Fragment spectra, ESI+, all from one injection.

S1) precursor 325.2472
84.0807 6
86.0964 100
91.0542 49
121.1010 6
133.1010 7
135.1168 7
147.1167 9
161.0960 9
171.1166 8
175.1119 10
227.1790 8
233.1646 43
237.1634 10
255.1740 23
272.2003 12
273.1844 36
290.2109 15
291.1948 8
Ranked ion formulas (unconfirmed): C18H33N2O3+ (67% of fragment height). Losses from the precursor: H2O + NH3 to 290.2109. Small ions: 147.1167 C11H15+, 91.0542 C7H7+, 86.0964 C5H12N+. Often a marker: 91.0542 (benzyl or tropylium), 86.0964 (leucine or isoleucine immonium); isomers are possible. Retention 275 s.

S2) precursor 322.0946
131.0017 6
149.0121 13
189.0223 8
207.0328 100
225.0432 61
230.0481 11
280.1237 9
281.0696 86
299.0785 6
Reads as siloxane background ion. Retention 277 s.

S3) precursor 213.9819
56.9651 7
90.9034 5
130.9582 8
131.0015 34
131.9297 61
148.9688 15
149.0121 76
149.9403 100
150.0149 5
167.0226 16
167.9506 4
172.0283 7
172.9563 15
Reads as inorganic or metal-containing ion. Retention 281 s.

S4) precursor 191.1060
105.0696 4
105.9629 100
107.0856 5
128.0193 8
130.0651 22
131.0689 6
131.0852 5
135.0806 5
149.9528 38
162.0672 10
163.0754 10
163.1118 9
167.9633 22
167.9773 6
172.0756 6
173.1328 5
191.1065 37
Ion formula probably C12H15O2+. May be an in-source fragment. Much of the strong signal is not assigned to this ion. Retention 269 s.

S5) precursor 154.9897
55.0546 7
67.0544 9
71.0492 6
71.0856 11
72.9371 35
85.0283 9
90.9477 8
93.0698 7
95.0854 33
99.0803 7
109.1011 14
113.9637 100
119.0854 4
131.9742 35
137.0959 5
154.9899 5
Reads as iron adduct ion (FeC4H7N2O+). Retention 278 s.

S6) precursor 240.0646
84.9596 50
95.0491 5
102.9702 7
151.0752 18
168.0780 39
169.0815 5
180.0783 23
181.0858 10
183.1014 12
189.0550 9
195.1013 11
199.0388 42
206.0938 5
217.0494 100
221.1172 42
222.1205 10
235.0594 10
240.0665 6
Reads as calcium adduct ion (CaC8H14N3O3+). Retention 275 s.

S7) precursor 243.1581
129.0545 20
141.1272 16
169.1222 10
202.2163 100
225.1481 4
Ion formula C13H23O4+; adduct and structure open. A better scan would help confirm this. Much of the strong signal is not assigned to this ion. Retention 281 s.

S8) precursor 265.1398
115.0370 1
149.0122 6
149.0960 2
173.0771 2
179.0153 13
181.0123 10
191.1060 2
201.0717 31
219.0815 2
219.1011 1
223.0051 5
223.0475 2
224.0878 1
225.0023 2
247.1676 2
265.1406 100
Ion formula probably C13H22NaO4+. Another ion of the same compound would help confirm this. Retention 281 s.

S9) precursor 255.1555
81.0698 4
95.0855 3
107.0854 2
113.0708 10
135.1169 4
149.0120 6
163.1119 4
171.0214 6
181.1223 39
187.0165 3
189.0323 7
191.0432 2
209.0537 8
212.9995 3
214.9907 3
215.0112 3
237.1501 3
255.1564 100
Likely formula C12H24O4 ([M+Na]+, ion C12H24NaO4+). Another ion of the same compound would help confirm this. Retention 271 s.

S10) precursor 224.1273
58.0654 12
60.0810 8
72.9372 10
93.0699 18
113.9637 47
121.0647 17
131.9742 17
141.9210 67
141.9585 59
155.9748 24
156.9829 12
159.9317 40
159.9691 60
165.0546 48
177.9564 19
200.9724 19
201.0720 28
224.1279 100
Ion formula C12H18NO3+; adduct and structure open. A better scan would help confirm this. Much of the strong signal is not assigned to this ion. Retention 269 s.

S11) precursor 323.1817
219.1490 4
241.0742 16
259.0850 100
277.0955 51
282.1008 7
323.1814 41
Ion formula probably C16H28NaO5+. Another ion of the same compound would help confirm this. Much of the strong signal is not assigned to this ion. Retention 259 s.

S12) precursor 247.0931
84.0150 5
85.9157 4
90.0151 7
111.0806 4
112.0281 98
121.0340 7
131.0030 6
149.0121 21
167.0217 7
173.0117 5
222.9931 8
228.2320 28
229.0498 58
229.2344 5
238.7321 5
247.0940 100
Ion formula probably C12H16NaO4+. Retention 258 s.

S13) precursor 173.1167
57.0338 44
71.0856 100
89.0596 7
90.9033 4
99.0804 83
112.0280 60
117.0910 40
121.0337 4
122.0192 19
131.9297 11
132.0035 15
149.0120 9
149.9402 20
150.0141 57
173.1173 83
Ion formula probably C9H17O3+. The call may need more than this one scan. Retention 251 s.
Possible structures (probability): [(2R)-2,3-dihydroxypropyl] hexanoate, CCCCCC(=O)OCC(O)CO as [M+H-H2O]+: 18% | oxiran-2-ylmethyl hexanoate, CCCCCC(=O)OCC1CO1 as [M+H]+: 5% | something else: 77%

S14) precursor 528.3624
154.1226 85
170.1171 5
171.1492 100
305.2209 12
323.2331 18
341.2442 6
Ranked ion formulas (unconfirmed): C27H50N3O7+ (79% of fragment height). Small ions: 171.1492 C9H19N2O+, 154.1226 C9H16NO+. Retention 263 s.

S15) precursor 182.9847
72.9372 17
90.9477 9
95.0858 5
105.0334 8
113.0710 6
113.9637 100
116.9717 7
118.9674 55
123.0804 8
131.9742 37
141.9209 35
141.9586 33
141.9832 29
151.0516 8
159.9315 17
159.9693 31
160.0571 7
Reads as inorganic or metal-containing ion. Retention 266 s.

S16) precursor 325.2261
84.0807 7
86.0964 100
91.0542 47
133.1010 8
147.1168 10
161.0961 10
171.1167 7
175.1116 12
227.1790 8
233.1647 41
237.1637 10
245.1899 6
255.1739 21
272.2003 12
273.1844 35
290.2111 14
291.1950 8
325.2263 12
[M]+ of C21H29N2O, probably Denatonium, CC[N+](CC)(CC(=O)Nc1c(C)cccc1C)Cc1ccccc1. Retention 274 s.
Possible structures for C21H29N2O [M]+ (probability): Denatonium, CC[N+](CC)(CC(=O)Nc1c(C)cccc1C)Cc1ccccc1: 83% | something else: 17%

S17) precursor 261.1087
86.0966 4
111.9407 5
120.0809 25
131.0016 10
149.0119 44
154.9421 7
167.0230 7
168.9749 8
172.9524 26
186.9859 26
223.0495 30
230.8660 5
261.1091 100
Small ions: 86.0966 C5H12N+. Retention 272 s.

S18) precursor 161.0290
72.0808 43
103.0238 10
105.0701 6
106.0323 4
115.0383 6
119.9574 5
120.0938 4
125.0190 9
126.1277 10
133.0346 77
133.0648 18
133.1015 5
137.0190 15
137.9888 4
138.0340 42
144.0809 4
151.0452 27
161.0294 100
Reads as magnesium adduct ion (MgC4H9O5+). Retention 255 s.

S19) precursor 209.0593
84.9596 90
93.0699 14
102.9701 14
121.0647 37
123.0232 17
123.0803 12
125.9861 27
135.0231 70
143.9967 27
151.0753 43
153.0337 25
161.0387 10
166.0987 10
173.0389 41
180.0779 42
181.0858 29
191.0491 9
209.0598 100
Reads as calcium adduct ion (CaC8H13N2O2+). Retention 275 s.

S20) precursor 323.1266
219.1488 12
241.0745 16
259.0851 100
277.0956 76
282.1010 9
Ion formula C20H19O4+; adduct and structure open. A better scan would help confirm this. Much of the strong signal is not assigned to this ion. Retention 260 s.

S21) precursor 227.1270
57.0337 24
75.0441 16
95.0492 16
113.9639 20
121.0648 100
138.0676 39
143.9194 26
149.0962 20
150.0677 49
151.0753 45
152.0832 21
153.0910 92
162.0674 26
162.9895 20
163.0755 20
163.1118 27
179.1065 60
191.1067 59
[M+H]+ of C12H18O4; a weak lead is 3-(4-ethyl-2-methoxyphenoxy)propane-1,2-diol, CCc1ccc(OCC(O)CO)c(OC)c1 or something close to it. Likely class: Phenol ethers. Retention 269 s.
Possible structures for C12H18O4 [M+H]+ (probability): 3-(4-ethyl-2-methoxyphenoxy)propane-1,2-diol, CCc1ccc(OCC(O)CO)c(OC)c1: 40% | something else: 60%

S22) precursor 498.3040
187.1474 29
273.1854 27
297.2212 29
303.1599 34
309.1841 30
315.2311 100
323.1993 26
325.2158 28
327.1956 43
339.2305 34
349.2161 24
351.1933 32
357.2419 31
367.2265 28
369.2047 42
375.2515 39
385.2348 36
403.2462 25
Likely formula C26H40O8 ([M+NH4]+, ion C26H44NO8+). Retention 262 s.

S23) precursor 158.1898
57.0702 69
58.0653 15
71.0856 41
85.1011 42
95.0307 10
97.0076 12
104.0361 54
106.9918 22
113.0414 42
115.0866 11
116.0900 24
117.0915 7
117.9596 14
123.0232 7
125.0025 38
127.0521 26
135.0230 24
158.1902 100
Ion formula C10H24N+; adduct and structure open. Retention 282 s.

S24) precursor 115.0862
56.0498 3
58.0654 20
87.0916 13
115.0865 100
Tentatively 1,3-Dimethyl-2-imidazolidinone, CN1CCN(C)C1=O (C5H10N2O, [M+H]+). Retention 262 s.
Possible structures for C5H10N2O [M+H]+ (probability): 1,3-Dimethyl-2-imidazolidinone, CN1CCN(C)C1=O: 68% | 1-methylpiperazin-2-one, CN1CCNCC1=O: 7% | something else: 25%

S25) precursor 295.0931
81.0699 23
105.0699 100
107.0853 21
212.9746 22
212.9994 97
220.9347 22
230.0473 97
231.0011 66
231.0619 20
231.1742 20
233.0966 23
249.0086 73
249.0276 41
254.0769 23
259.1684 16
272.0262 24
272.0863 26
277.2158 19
Ion formula probably C16H16NaO4+. A better scan would help confirm this. Much of the strong signal is not assigned to this ion. Retention 276 s.

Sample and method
Species: Hylobates lar
MS platform: Q Exactive
Extract: 50% methanol
Material: feces
Method: LC-MS/MS, Q Exactive, DDA
Data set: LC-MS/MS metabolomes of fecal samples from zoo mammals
Tags: Feces
